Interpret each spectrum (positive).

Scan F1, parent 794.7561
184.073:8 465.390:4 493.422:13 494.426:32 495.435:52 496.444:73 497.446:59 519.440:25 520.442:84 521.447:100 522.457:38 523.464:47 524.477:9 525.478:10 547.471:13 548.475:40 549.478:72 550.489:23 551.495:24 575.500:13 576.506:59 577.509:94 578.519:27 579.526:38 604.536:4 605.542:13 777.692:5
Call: Tentative composition C50H100NO5+. Elutes at 10.0 min.

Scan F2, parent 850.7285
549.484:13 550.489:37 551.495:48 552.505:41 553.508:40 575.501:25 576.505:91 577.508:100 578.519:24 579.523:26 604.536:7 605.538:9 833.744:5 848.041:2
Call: Tentative composition C55H96NO5+. Estimated probability 0.59. Elutes at 10.4 min.
Peaks:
- 575.501: C37H67O4+
- 577.508: C36H67NO4+•
- 578.519: C36H68NO4+

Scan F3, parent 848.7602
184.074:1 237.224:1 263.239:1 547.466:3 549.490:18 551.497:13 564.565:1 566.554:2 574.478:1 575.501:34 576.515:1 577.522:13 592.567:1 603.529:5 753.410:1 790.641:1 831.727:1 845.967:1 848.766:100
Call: C53H102NO6+; most likely C53H98O6 as [M+NH4]+. No structure assigned. Class: Glycerolipids. This scan alone may not settle the call. Estimated probability 0.80. Elutes at 11.2 min.
Peaks:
- 549.490: C35H65O4+
- 566.554: C36H72NO3+
- 575.501: C37H67O4+
- 577.522: C37H69O4+
- 848.766: precursor

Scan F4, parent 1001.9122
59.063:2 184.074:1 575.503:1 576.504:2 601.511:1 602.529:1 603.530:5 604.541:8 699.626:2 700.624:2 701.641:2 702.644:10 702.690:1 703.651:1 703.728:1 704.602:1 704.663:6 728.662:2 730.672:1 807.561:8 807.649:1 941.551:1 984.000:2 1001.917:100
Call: Tentative composition C63H121N2O6+. This ion alone may not settle the call. Estimated probability 0.53. Elutes at 11.5 min.
Peaks:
- 603.530: C34H71N2O6+
- 700.624: C45H82NO4+
- 702.644: C45H84NO4+
- 703.651: C45H85NO4+•
- 730.672: C47H88NO4+
- 1001.917: precursor

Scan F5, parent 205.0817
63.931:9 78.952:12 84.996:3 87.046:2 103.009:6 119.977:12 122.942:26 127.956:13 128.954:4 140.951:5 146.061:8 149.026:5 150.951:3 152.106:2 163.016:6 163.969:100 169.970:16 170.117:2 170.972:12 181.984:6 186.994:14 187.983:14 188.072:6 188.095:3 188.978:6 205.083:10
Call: Reads as inorganic or metal-containing ion. Estimated probability 0.80. Elutes at 12.1 min.

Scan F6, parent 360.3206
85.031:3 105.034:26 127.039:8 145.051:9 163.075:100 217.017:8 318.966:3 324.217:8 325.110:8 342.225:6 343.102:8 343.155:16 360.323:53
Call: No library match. Formula candidates: C19H42N3O3+ (39% of fragment height). Elutes at 16.9 min.

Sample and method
Organism: Homo sapiens
Study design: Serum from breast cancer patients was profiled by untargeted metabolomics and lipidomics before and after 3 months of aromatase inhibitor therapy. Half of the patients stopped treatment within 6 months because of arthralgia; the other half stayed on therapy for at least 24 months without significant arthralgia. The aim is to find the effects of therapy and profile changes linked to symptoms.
Method: positive mode
Clinical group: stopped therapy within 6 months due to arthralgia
Material: serum
Time: 3 months
Treatment: aromatase inhibitor therapy
Title: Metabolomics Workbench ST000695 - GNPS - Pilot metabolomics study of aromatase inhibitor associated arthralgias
